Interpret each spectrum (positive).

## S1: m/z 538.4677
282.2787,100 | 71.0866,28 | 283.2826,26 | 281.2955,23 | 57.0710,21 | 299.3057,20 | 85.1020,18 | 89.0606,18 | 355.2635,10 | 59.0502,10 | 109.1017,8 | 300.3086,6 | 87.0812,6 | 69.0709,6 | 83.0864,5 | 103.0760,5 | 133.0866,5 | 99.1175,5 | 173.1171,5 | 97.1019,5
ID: Ion formula C29H64NO7+; adduct and structure open. This scan alone may not settle the call. RT = 888 s

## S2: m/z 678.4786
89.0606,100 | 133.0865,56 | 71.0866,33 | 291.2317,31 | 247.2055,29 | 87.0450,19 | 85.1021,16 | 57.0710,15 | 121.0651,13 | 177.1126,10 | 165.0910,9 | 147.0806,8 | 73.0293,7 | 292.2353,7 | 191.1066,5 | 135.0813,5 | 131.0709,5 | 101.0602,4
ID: Tentatively CC(C)CCCCCCc1ccc(OCCOCCOCCOCCOCCOCCOCCOCCOCCOCCO)cc1 or a related isomer (C35H64O11, [M+NH4]+). Likely class: Phenol ethers. RT = 888 s.
Candidates for C35H64O11 [M+NH4]+, with the chance of each: 0.29 CCCCCCCCCc1ccc(OCCOCCOCCOCCOCCOCCOCCOCCOCCOCCO)cc1; 0.14 CCCCCCC(C)(C)c1ccc(OCCOCCOCCOCCOCCOCCOCCOCCOCCOCCO)cc1; 0.06 CC(C)C(C)CC(C)(C)c1ccc(OCCOCCOCCOCCOCCOCCOCCOCCOCCOCCO)cc1; 0.03 CC(C)CCCCCCc1ccc(OCCOCCOCCOCCOCCOCCOCCOCCOCCOCCO)cc1; 0.48 not listed
Annotated peaks: 57.0710 C4H9+; 71.0866 C5H11+; 73.0293 C3H5O2+; 85.1021 C6H13+; 87.0450 C4H7O2+; 89.0606 C4H9O2+; 101.0602 C5H9O2+; 121.0651 C8H9O+; 131.0709 C6H11O3+; 133.0865 C6H13O3+; 135.0813 C9H11O+; 147.0806 C10H11O+; 165.0910 C10H13O2+; 177.1126 C8H17O4+; 191.1066 C12H15O2+; 247.2055 C17H27O+; 291.2317 C19H31O2+

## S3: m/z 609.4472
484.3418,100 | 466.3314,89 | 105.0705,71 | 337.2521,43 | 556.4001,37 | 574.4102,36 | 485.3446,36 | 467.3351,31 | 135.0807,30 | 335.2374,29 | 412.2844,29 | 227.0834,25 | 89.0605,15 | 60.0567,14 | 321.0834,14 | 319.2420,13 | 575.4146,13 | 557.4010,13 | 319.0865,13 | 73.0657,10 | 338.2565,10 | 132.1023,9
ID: Likely formula C34H57NO7 ([M+NH4]+, ion C34H61N2O7+). RT = 889 s.
Annotated peaks: 73.0657 C4H9O+; 105.0705 C8H9+; 132.1023 C6H14NO2+; 135.0807 C9H11O+; 227.0834 C13H11N2O2+; 319.2420 C24H31+; 412.2844 C23H40O6+•; 466.3314 C27H46O6+•; 484.3418 C27H48O7+•; 556.4001 C34H54NO5+ (loss of 2 H2O + NH3); 574.4102 C34H56NO6+ (loss of H2O + NH3)

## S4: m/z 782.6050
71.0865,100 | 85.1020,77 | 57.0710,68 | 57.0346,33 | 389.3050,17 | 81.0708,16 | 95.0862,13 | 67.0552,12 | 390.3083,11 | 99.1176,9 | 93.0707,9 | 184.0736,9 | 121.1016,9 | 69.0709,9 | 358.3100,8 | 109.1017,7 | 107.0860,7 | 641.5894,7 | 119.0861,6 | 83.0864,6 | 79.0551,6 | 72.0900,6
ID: Best ion formula, uncertain: C45H85NO7P+. Likely class: Glycerophospholipids. RT = 891 s.
Annotated peaks: 57.0346 C3H5O+; 57.0710 C4H9+; 67.0552 C5H7+; 69.0709 C5H9+; 71.0865 C5H11+; 79.0551 C6H7+; 81.0708 C6H9+; 83.0864 C6H11+; 85.1020 C6H13+; 93.0707 C7H9+; 95.0862 C7H11+; 99.1176 C7H15+; 107.0860 C8H11+; 109.1017 C8H13+; 119.0861 C9H11+; 121.1016 C9H13+; 184.0736 C5H15NO4P+; 389.3050 C25H41O3+; 641.5894 C43H77O3+

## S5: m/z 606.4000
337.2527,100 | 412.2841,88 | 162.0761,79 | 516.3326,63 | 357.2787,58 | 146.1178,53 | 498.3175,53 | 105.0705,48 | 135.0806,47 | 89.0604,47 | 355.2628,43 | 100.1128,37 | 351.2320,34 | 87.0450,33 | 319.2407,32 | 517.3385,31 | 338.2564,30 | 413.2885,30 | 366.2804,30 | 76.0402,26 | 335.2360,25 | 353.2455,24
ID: Best ion formula, uncertain: C34H56NO8+. RT = 883 s.
Annotated peaks: 76.0402 C2H6NO2+; 87.0450 C4H7O2+; 100.1128 C6H14N+; 105.0705 C8H9+; 135.0806 C9H11O+; 146.1178 C7H16NO2+; 162.0761 C6H12NO4+; 337.2527 C24H33O+; 355.2628 C24H35O2+; 357.2787 C24H37O2+; 366.2804 C25H36NO+; 412.2841 C23H40O6+•; 516.3326 C30H46NO6+ (loss of C4H10O2)

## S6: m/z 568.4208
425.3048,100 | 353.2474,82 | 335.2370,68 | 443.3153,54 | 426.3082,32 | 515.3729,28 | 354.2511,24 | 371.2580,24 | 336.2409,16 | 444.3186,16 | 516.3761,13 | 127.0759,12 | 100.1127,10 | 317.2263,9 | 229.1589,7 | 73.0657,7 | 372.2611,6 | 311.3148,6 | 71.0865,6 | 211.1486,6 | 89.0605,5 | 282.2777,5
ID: Likely formula C32H54O7 ([M+NH4]+, ion C32H58NO7+). Much of the strong signal is not assigned to this ion. RT = 891 s

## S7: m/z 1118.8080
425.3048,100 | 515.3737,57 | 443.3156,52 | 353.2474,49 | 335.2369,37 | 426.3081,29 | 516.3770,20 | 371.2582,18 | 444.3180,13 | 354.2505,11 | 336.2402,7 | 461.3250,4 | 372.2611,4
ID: Likely formula C32H54O7 ([2M+NH4]+, ion C64H112NO14+). Another ion of the same compound would help confirm this. RT = 886 s.
Annotated peaks: 335.2369 C24H31O+; 353.2474 C24H33O2+; 371.2582 C24H35O3+; 425.3048 C28H41O3+; 443.3156 C28H43O4+; 515.3737 C32H51O5+

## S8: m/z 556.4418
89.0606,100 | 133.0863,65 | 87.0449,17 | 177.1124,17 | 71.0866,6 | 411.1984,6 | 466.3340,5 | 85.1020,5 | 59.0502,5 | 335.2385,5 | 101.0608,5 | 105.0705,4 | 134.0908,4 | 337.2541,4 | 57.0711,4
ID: Tentatively Octaethylene glycol monododecyl ether, CCCCCCCCCCCCOCCOCCOCCOCCOCCOCCOCCOCCO or a related isomer (C28H58O9, [M+NH4]+). Likely class: Organooxygen compounds. RT = 888 s.
Candidates for C28H58O9 [M+NH4]+, with the chance of each: 0.67 Octaethylene glycol monododecyl ether, CCCCCCCCCCCCOCCOCCOCCOCCOCCOCCOCCOCCO; 0.33 not listed
Annotated peaks: 59.0502 C3H7O+; 71.0866 C5H11+; 85.1020 C6H13+; 87.0449 C4H7O2+; 89.0606 C4H9O2+; 101.0608 C5H9O2+; 105.0705 C8H9+; 133.0863 C6H13O3+; 177.1124 C8H17O4+

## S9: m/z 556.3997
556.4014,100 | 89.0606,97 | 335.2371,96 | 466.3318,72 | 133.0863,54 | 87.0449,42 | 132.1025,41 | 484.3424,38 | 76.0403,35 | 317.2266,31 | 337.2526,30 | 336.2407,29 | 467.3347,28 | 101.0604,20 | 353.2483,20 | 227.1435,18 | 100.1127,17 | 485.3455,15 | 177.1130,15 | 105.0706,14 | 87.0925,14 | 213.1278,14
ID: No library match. Formula: undetermined. Small ions: 133.0863 C6H13O3+, 132.1025 C6H14NO2+, 105.0706 C8H9+, 101.0604 C5H9O2+, 100.1127 C6H14N+, 89.0606 C4H9O2+, 87.0925 C4H11N2+, 87.0449 C4H7O2+, 76.0403 C2H6NO2+. RT = 891 s

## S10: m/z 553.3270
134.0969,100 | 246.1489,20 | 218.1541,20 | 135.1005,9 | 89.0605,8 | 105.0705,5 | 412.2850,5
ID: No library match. Formula: undetermined. Small ions: 134.0969 C9H12N+, 89.0605 C4H9O2+. RT = 898 s

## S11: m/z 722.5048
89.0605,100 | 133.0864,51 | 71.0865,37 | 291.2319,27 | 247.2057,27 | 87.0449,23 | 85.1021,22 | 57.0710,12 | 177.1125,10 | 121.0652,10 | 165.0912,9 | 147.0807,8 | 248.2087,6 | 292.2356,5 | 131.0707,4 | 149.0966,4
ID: Tentatively CCCCCCCCCc1ccc(OCCOCCOCCOCCOCCOCCOCCOCCOCCOCCOCCO)cc1 or a related isomer (C37H68O12, [M+NH4]+). Likely class: Phenol ethers. RT = 899 s.
Candidates for C37H68O12 [M+NH4]+, with the chance of each: 0.37 CCCCCCCCCc1ccc(OCCOCCOCCOCCOCCOCCOCCOCCOCCOCCOCCO)cc1; 0.11 CCCCCCC(C)(C)c1ccc(OCCOCCOCCOCCOCCOCCOCCOCCOCCOCCOCCO)cc1; 0.06 CCC(C)CCC(CC)c1ccc(OCCOCCOCCOCCOCCOCCOCCOCCOCCOCCOCCO)cc1; 0.46 not listed
Annotated peaks: 57.0710 C4H9+; 71.0865 C5H11+; 85.1021 C6H13+; 87.0449 C4H7O2+; 89.0605 C4H9O2+; 121.0652 C8H9O+; 131.0707 C6H11O3+; 133.0864 C6H13O3+; 147.0807 C10H11O+; 149.0966 C10H13O+; 165.0912 C10H13O2+; 177.1125 C8H17O4+; 247.2057 C17H27O+; 291.2319 C19H31O2+

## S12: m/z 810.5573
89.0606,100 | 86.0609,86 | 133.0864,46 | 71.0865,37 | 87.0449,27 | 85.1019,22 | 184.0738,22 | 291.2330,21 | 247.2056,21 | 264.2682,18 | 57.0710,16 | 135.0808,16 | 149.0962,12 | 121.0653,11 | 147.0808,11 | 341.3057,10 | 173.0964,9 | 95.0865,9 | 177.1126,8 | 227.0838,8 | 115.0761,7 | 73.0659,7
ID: Best ion formula, uncertain: C41H80NO14+. This scan alone may not settle the call. RT = 896 s.
Annotated peaks: 57.0710 C4H9+; 71.0865 C5H11+; 73.0659 C4H9O+; 85.1019 C6H13+; 87.0449 C4H7O2+; 89.0606 C4H9O2+; 95.0865 C7H11+; 115.0761 C6H11O2+; 121.0653 C8H9O+; 133.0864 C6H13O3+; 135.0808 C9H11O+; 147.0808 C10H11O+; 149.0962 C10H13O+; 173.0964 C12H13O+; 177.1126 C8H17O4+; 184.0738 C9H12O4+•; 247.2056 C17H27O+; 291.2330 C19H31O2+; 341.3057 C21H41O3+

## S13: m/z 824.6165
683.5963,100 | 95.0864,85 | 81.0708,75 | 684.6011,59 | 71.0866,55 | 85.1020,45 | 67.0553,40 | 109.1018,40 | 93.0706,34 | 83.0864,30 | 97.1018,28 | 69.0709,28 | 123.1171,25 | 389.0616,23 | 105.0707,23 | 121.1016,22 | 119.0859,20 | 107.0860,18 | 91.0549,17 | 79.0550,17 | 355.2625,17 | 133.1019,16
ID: Ion formula C47H87NO8P+; adduct and structure open. Likely class: Glycerophospholipids. RT = 891 s.
Annotated peaks: 67.0553 C5H7+; 69.0709 C5H9+; 71.0866 C5H11+; 79.0550 C6H7+; 81.0708 C6H9+; 83.0864 C6H11+; 85.1020 C6H13+; 91.0549 C7H7+; 93.0706 C7H9+; 95.0864 C7H11+; 97.1018 C7H13+; 105.0707 C8H9+; 107.0860 C8H11+; 109.1018 C8H13+; 119.0859 C9H11+; 121.1016 C9H13+; 123.1171 C9H15+; 133.1019 C10H13+; 355.2625 C17H40O5P+

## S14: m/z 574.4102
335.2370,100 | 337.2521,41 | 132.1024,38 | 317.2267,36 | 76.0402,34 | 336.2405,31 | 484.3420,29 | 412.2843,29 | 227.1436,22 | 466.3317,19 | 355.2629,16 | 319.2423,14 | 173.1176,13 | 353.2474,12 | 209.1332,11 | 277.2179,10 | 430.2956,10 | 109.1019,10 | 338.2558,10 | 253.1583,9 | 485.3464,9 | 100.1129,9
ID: Best ion formula, uncertain: C34H56NO6+. Another ion of the same compound would help confirm this. RT = 890 s.
Annotated peaks: 76.0402 C2H6NO2+; 100.1129 C6H14N+; 109.1019 C8H13+; 132.1024 C6H14NO2+; 173.1176 C9H17O3+; 209.1332 C16H17+; 227.1436 C16H19O+; 277.2179 C18H29O2+; 353.2474 C24H33O2+; 355.2629 C24H35O2+; 430.2956 C26H40NO4+; 466.3317 C27H46O6+•; 484.3420 C30H46NO4+ (loss of C4H10O2)

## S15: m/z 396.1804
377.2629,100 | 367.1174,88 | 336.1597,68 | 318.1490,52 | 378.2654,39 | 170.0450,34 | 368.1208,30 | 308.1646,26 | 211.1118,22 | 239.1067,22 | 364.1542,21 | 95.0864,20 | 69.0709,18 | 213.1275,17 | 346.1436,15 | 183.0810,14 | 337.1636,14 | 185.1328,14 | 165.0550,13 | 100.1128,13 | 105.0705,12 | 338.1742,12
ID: Best ion formula, uncertain: C23H26NO5+. This spectrum alone may not be enough to confirm it. RT = 891 s.
Annotated peaks: 69.0709 C5H9+; 95.0864 C7H11+; 100.1128 C6H14N+; 105.0705 C8H9+; 165.0550 C9H9O3+; 170.0450 C7H8NO4+; 183.0810 C13H11O+; 185.1328 C14H17+; 211.1118 C15H15O+; 213.1275 C15H17O+; 239.1067 C16H15O2+; 308.1646 C20H22NO2+ (loss of C3H4O3); 318.1490 C21H20NO2+ (loss of C2H6O3); 336.1597 C21H22NO3+ (loss of C2H4O2); 346.1436 C22H20NO3+ (loss of CH6O2); 364.1542 C22H22NO4+ (loss of CH4O)

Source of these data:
Species: Fusarium fujikuroi
Acquired on: Q Exactive
Sample metadata: treatment: conditioned medium of R. solanacearum ΔrmyA mutant (no ralsolamycin); medium: low-nitrogen ICI medium (6 mM NH4NO3); material: culture extract
Dataset: Fusarium
